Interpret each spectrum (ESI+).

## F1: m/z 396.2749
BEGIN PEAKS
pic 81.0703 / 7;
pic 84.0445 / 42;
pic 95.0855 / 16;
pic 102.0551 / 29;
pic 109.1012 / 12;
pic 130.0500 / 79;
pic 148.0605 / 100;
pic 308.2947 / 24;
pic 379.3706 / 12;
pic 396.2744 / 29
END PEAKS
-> Ion C22H38NO5+, likely [M+H]+ of C22H37NO5; structure open. Class: Carboxylic acids and derivatives. Estimated probability 0.82. Eluted at 4.4 min.
Assigned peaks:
  m/z 81.0703 C6H9+
  m/z 84.0445 C4H6NO+
  m/z 95.0855 C7H11+
  m/z 102.0551 C4H8NO2+
  m/z 109.1012 C8H13+
  m/z 130.0500 C5H8NO3+
  m/z 148.0605 C5H10NO4+
  m/z 308.2947 C20H38NO+ (loss of C2O4)
  m/z 396.2744 precursor

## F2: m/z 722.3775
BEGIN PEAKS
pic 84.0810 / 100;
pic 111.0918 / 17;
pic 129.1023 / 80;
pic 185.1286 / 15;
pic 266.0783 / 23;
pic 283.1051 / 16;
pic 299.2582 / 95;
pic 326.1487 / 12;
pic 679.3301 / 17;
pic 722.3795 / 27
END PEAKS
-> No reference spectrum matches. No confident formula. Low-mass fragments fit 129.1023 C6H13N2O+, 111.0918 C6H11N2+, 84.0810 C5H10N+. Often a marker: 84.0810 (lysine or pipecolate immonium); isomers are possible. Eluted at 4.5 min.

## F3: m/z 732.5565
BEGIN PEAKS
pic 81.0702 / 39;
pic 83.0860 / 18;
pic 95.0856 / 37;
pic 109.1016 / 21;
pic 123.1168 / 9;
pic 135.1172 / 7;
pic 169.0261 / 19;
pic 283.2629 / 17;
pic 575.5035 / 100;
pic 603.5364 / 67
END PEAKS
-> Ion C40H79NO8P+, likely [M+NH4]+ of C40H75O8P; structure open. Class: Glycerophospholipids. Estimated probability 0.97. Eluted at 6.1 min.
Ranked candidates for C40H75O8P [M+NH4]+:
  CCCCCC=CCC=CCCCCCCCC(=O)OC(COC(=O)CCCCCCCCCCCCCCC)COP(=O)(O)OCCC 30%
  CCCCCC=CCC=CCCCCCCCCCC(=O)OC(COC(=O)CCCCCCCCCCCCCCC)COP(=O)(O)OC 15%
  CCCCCCCCC=CCCCCCCCC(=O)OCC(COP(=O)(O)OC)OC(=O)CCCCCCCC=CCCCCCCCC 12%
  other 43%
Assigned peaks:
  m/z 81.0702 C6H9+
  m/z 83.0860 C6H11+
  m/z 95.0856 C7H11+
  m/z 109.1016 C8H13+
  m/z 123.1168 C9H15+
  m/z 135.1172 C10H15+
  m/z 169.0261 C4H10O5P+
  m/z 283.2629 C18H35O2+
  m/z 575.5035 C37H67O4+
  m/z 603.5364 C39H71O4+

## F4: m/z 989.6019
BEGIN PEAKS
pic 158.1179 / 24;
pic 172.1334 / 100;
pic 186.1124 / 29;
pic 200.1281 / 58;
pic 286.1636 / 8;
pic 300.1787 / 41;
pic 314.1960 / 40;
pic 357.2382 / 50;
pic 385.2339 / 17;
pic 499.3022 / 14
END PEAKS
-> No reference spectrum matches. No confident formula. Low-mass fragments fit 172.1334 C9H18NO2+, 158.1179 C8H16NO2+. Eluted at 5.4 min.

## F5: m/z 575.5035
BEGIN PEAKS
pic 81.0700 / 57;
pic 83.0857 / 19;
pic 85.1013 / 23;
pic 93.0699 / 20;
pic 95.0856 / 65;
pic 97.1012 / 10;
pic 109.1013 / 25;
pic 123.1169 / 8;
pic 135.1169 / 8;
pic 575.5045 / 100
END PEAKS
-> Tentative composition C37H67O4+. The call may need more than this one scan. Estimated probability 0.74. Eluted at 5.3 min.
Assigned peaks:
  m/z 81.0700 C6H9+
  m/z 83.0857 C6H11+
  m/z 85.1013 C6H13+
  m/z 93.0699 C7H9+
  m/z 95.0856 C7H11+
  m/z 97.1012 C7H13+
  m/z 109.1013 C8H13+
  m/z 123.1169 C9H15+
  m/z 135.1169 C10H15+
  m/z 575.5045 precursor

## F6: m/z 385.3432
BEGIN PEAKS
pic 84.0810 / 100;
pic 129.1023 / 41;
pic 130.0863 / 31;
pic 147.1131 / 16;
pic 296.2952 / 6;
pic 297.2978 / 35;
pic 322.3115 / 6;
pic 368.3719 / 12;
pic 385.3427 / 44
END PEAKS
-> Likely Lys-C16:0, CCCCCCCCCCCCCCCC(=O)NC(CCCCN)C(=O)O or a close isomer (C22H44N2O3, [M+H]+). Class: Carboxylic acids and derivatives. Estimated probability 0.74. Eluted at 5.1 min.
Ranked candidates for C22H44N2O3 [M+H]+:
  Lys-C16:0, CCCCCCCCCCCCCCCC(=O)NC(CCCCN)C(=O)O 74%
  2-amino-6-(hexadecanoylamino)hexanoic acid, CCCCCCCCCCCCCCCC(=O)NCCCCC(N)C(=O)O 4%
  other 22%
Assigned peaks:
  m/z 84.0810 C5H10N+
  m/z 129.1023 C6H13N2O+
  m/z 130.0863 C6H12NO2+
  m/z 147.1131 C6H15N2O2+
  m/z 296.2952 C19H38NO+ (loss of C3H7NO2)
  m/z 322.3115 C21H40NO+ (loss of CH5NO2)
  m/z 385.3427 precursor

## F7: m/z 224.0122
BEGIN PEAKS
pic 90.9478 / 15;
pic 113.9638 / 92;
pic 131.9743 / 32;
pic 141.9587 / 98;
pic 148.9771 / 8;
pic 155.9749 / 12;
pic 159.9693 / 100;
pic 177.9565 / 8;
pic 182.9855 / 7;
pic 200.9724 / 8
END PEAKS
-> Reads as inorganic or metal-containing ion. Estimated probability 0.80. Eluted at 7.8 min.

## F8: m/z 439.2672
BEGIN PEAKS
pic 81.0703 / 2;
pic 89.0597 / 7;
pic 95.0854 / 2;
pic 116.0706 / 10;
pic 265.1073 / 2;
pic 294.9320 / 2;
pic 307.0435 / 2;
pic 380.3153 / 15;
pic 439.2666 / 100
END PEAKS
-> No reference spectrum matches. No confident formula. Low-mass fragments fit 116.0706 C5H10NO2+, 95.0854 C7H11+, 89.0597 C4H9O2+, 81.0703 C6H9+. Often a marker: 89.0597 (polyethylene glycol unit); isomers are possible. Eluted at 5.5 min.

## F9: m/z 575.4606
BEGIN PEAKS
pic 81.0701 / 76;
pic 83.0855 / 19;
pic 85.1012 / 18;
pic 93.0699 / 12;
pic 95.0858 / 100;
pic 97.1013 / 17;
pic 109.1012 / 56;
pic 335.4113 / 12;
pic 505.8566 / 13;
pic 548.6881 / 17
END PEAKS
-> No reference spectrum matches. Ranked ion formulas (unconfirmed): C43H59+ (score 0.13, explains 63%). Low-mass fragments fit 109.1012 C8H13+, 97.1013 C7H13+, 95.0858 C7H11+, 93.0699 C7H9+, 85.1012 C6H13+, 83.0855 C6H11+, 81.0701 C6H9+. Eluted at 7.7 min.

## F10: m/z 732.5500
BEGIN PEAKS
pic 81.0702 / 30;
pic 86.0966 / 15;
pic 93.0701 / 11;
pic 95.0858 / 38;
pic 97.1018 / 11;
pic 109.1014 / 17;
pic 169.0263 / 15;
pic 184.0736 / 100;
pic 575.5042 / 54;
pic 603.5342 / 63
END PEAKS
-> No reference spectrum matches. No confident formula. Low-mass fragments fit 109.1014 C8H13+, 97.1018 C7H13+, 95.0858 C7H11+, 93.0701 C7H9+, 86.0966 C5H12N+, 81.0702 C6H9+. Eluted at 5.7 min.

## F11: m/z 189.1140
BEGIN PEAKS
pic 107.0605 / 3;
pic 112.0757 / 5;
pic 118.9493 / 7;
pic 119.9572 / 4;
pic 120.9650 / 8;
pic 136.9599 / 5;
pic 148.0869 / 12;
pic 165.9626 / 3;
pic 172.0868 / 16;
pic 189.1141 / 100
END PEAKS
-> Tentative composition C10H13N4+. This scan alone may not settle the call. Eluted at 7.7 min.

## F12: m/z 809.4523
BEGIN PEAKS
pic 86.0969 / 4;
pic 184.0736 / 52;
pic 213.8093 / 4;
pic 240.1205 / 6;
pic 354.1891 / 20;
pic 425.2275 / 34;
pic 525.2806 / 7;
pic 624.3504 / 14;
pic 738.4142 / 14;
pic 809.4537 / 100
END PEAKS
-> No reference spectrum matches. No confident formula. Low-mass fragments fit 86.0969 C5H12N+. Eluted at 5.3 min.

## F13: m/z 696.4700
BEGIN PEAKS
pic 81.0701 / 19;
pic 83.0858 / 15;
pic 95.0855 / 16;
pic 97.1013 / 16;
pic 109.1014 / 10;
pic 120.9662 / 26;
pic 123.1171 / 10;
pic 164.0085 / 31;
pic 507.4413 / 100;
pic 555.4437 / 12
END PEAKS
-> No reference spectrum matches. No confident formula. Low-mass fragments fit 123.1171 C9H15+, 109.1014 C8H13+, 97.1013 C7H13+, 95.0855 C7H11+, 83.0858 C6H11+, 81.0701 C6H9+. Eluted at 7.7 min.

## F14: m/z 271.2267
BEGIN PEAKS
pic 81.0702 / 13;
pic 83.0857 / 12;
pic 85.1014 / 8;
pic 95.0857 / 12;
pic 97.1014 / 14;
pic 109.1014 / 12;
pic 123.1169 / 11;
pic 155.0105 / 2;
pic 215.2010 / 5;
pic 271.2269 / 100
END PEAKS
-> A weak lead: MG 13:0, C16H32O4, [M+H-H2O]+. Estimated probability 0.56. Eluted at 4.5 min.
Assigned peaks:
  m/z 81.0702 C6H9+
  m/z 83.0857 C6H11+
  m/z 85.1014 C6H13+
  m/z 95.0857 C7H11+
  m/z 97.1014 C7H13+
  m/z 109.1014 C8H13+
  m/z 123.1169 C9H15+
  m/z 215.2010 C13H27O2+ (loss of C3H4O)
  m/z 271.2269 precursor

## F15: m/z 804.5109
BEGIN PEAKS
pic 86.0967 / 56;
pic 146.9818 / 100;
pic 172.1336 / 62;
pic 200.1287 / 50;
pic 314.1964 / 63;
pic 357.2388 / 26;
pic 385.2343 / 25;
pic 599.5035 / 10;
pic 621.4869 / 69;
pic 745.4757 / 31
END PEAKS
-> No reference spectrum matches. No confident formula. Low-mass fragments fit 172.1336 C9H18NO2+, 86.0967 C5H12N+. Often a marker: 86.0967 (leucine or isoleucine immonium); isomers are possible. Eluted at 5.3 min.

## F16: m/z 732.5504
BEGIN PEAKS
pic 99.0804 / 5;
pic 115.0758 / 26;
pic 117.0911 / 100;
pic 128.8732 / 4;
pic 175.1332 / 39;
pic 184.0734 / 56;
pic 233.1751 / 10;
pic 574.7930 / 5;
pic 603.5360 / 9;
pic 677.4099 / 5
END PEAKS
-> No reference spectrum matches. No confident formula. Low-mass fragments fit 117.0911 C6H13O2+, 115.0758 C6H11O2+. Eluted at 4.9 min.

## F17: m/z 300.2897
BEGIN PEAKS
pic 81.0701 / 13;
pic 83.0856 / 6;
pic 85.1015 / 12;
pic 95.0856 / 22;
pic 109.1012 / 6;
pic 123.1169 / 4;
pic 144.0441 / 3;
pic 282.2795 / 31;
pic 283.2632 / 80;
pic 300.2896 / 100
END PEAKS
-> Likely Palmitoylethanolamide, CCCCCCCCCCCCCCCC(=O)NCCO or a close isomer (C18H37NO2, [M+H]+). Class: Organonitrogen compounds. Estimated probability 0.76. Eluted at 5.5 min.
Ranked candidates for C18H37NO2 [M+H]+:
  Palmitoylethanolamide, CCCCCCCCCCCCCCCC(=O)NCCO 76%
  2-aminoethyl hexadecanoate, CCCCCCCCCCCCCCCC(=O)OCCN 4%
  other 20%
Assigned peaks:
  m/z 81.0701 C6H9+
  m/z 83.0856 C6H11+
  m/z 85.1015 C6H13+
  m/z 95.0856 C7H11+
  m/z 109.1012 C8H13+
  m/z 123.1169 C9H15+
  m/z 282.2795 C18H36NO+ (loss of H2O)
  m/z 283.2632 C18H35O2+ (loss of NH3)
  m/z 300.2896 precursor

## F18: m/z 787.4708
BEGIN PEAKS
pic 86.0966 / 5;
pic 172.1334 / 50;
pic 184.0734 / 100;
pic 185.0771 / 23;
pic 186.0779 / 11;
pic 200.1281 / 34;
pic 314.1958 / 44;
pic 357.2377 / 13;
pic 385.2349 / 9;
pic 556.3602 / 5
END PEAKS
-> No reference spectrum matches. No confident formula. Low-mass fragments fit 172.1334 C9H18NO2+, 86.0966 C5H12N+. Eluted at 5.3 min.

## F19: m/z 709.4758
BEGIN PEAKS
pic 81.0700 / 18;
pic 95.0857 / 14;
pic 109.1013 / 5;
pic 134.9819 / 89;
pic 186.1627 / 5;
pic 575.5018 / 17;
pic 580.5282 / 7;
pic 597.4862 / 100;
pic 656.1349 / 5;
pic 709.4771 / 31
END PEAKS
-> Ion C38H71NaO8P+, likely [M+Na]+ of C38H71O8P; structure open. Class: Glycerophospholipids. Estimated probability 0.98. Eluted at 5.6 min.
Ranked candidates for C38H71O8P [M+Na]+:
  CCCCCC=CCC=CCCCCCCCC(=O)OC(COC(=O)CCCCCCCCCCCCCCC)COP(=O)(O)OC 30%
  CCCCCC=CCC=CCCCCCCCC(=O)OCC(COP(=O)(O)OC)OC(=O)CCCCCCCCCCCCCCC (in silico) 5%
  CCCCCCC=CCC=CCCCCCCCC(=O)OC(COC(=O)CCCCCCCCCCCCCC)COP(=O)(O)OC 4%
  CCCCCC=CCC=CCCCCCCCCCC(=O)OC(COC(=O)CCCCCCCCCCCCC)COP(=O)(O)OC 3%
  other 58%
Assigned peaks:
  m/z 81.0700 C6H9+
  m/z 95.0857 C7H11+
  m/z 109.1013 C8H13+
  m/z 134.9819 CH5NaO4P+
  m/z 709.4771 precursor

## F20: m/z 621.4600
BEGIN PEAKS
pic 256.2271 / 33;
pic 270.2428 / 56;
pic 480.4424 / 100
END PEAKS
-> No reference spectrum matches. Ranked ion formulas (unconfirmed): C34H61N4O6+ (score 0.34, explains 97%). Eluted at 5.5 min.

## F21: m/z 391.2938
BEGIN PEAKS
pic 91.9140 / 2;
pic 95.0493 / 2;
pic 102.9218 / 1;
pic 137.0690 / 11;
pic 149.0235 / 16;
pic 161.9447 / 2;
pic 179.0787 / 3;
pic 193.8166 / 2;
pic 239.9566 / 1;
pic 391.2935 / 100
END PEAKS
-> Composition C21H40N2NaO3+; not identified further. Eluted at 5.3 min.

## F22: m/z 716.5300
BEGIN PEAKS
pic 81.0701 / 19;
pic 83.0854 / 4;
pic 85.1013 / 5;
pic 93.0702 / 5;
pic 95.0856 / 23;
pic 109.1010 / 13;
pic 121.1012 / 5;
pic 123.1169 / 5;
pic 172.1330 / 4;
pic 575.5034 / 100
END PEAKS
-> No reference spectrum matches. Ranked ion formulas (unconfirmed): C39H74NO10+ (score 0.32, explains 87%). Low-mass fragments fit 109.1010 C8H13+, 95.0856 C7H11+, 81.0701 C6H9+. Eluted at 5.3 min.

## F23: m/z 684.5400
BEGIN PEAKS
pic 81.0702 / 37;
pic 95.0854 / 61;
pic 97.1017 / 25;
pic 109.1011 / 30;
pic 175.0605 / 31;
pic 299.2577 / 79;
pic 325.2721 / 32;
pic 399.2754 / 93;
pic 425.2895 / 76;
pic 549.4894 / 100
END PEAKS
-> Tentative composition C39H74NO8+. Eluted at 7.3 min.
Assigned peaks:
  m/z 81.0702 C6H9+
  m/z 95.0854 C7H11+
  m/z 97.1017 C7H13+
  m/z 109.1011 C8H13+
  m/z 175.0605 C7H11O5+
  m/z 299.2577 C18H35O3+
  m/z 399.2754 C22H39O6+
  m/z 425.2895 C24H41O6+
  m/z 549.4894 C35H65O4+

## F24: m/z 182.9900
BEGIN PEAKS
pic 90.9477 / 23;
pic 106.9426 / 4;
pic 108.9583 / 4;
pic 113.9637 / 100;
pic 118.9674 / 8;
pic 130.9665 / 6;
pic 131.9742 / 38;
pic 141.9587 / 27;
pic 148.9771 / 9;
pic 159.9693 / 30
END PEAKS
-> Reads as inorganic or metal-containing ion. Estimated probability 0.80. Eluted at 7.7 min.

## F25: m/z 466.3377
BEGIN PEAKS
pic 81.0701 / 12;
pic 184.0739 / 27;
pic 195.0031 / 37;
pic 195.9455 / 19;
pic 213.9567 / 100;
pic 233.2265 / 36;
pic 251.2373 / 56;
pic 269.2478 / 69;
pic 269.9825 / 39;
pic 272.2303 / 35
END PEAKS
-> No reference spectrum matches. No confident formula. Low-mass fragments fit 81.0701 C6H9+. Eluted at 4.5 min.

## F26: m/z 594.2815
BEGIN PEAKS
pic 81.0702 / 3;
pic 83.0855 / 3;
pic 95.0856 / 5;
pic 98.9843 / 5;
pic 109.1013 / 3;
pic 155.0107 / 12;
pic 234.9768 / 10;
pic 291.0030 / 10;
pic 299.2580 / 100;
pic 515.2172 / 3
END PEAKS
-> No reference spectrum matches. Ranked ion formulas (unconfirmed): C28H46NNaO9P+ (score 0.30, explains 100%); C23H50NO12P2+ (score 0.20, explains 100%). Low-mass fragments fit 95.0856 C7H11+. Eluted at 4.7 min.

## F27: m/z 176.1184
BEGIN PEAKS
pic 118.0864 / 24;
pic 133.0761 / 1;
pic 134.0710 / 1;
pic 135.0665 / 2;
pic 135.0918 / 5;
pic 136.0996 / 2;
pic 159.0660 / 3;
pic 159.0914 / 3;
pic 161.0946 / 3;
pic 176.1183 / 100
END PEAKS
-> Composition C10H14N3+; not identified further. Eluted at 7.7 min.

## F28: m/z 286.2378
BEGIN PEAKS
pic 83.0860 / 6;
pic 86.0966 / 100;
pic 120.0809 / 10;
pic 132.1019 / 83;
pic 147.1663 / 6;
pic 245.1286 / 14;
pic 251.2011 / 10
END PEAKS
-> [M+H]+ of C16H31NO3; a weak lead is 2-(decanoylamino)hexanoic acid, CCCCCCCCCC(=O)NC(CCCC)C(=O)O or something close to it. Class: Carboxylic acids and derivatives. Estimated probability 0.51. Eluted at 5.1 min.
Ranked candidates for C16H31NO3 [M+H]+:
  Leu-C10:0, CCCCCCCCCC(=O)NC(CC(C)C)C(=O)O 30%
  2-(decanoylamino)hexanoic acid, CCCCCCCCCC(=O)NC(CCCC)C(=O)O 4%
  2-(decanoylamino)-3-methylpentanoic acid, CCCCCCCCCC(=O)NC(C(=O)O)C(C)CC (in silico) 3%
  other 63%
Assigned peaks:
  m/z 83.0860 C6H11+
  m/z 86.0966 C5H12N+
  m/z 120.0809 C8H10N+
  m/z 132.1019 C6H14NO2+
  m/z 251.2011 C16H27O2+ (loss of H2O + NH3)

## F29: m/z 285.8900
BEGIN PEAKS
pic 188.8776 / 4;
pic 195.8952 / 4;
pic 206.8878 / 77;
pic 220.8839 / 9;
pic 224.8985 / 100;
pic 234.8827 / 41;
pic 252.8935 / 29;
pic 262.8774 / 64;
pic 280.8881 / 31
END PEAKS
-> Reads as inorganic or metal-containing ion. Estimated probability 0.80. Eluted at 7.8 min.

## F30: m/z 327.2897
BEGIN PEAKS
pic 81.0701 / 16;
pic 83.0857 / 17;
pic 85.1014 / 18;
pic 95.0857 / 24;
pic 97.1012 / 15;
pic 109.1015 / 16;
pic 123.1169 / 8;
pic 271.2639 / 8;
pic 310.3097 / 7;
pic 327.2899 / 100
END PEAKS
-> A weak lead: MG 17:0, C20H40O4, [M+H-H2O]+. Estimated probability 0.60. Eluted at 5.2 min.
Assigned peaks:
  m/z 81.0701 C6H9+
  m/z 83.0857 C6H11+
  m/z 85.1014 C6H13+
  m/z 95.0857 C7H11+
  m/z 97.1012 C7H13+
  m/z 109.1015 C8H13+
  m/z 123.1169 C9H15+
  m/z 271.2639 C17H35O2+ (loss of C3H4O)
  m/z 327.2899 precursor

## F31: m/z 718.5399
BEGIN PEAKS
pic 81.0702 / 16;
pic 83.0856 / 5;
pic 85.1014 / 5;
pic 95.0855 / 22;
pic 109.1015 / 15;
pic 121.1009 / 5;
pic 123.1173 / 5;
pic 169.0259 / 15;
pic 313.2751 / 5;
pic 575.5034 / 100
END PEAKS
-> [M+NH4]+ of C39H73O8P; a weak lead is 1-palmitoyl-2-linoleoyl-glycero-3-phosphoethanol, CCCCCC=CCC=CCCCCCCCC(=O)OC(COC(=O)CCCCCCCCCCCCCCC)COP(=O)(O)OCC or something close to it. Class: Glycerophospholipids. Estimated probability 0.64. Eluted at 6.0 min.
Ranked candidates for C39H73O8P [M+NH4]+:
  1-palmitoyl-2-linoleoyl-glycero-3-phosphoethanol, CCCCCC=CCC=CCCCCCCCC(=O)OC(COC(=O)CCCCCCCCCCCCCCC)COP(=O)(O)OCC 64%
  CCCCCC=CCC=CCCCCCCCC(=O)OCC(COP(=O)(O)OCC)OC(=O)CCCCCCCCCCCCCCC 10%
  CCCCCCCC=CCCCCCCCC(=O)OCC(COP(=O)(O)OCC)OC(=O)CCCCCCCC=CCCCCCCC 3%
  other 23%
Assigned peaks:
  m/z 81.0702 C6H9+
  m/z 83.0856 C6H11+
  m/z 85.1014 C6H13+
  m/z 95.0855 C7H11+
  m/z 109.1015 C8H13+
  m/z 121.1009 C9H13+
  m/z 123.1173 C9H15+
  m/z 169.0259 C4H10O5P+
  m/z 313.2751 C19H37O3+
  m/z 575.5034 C37H67O4+

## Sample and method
Sample origin: Bacillus cereus
MS platform: Q Exactive
Preparation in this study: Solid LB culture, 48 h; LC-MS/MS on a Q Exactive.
Run details: time: 48 h; strain: AH187; medium: LB agar; genotype: wild type
Title: Baccereus
Tags: Bacillus cereus mutants
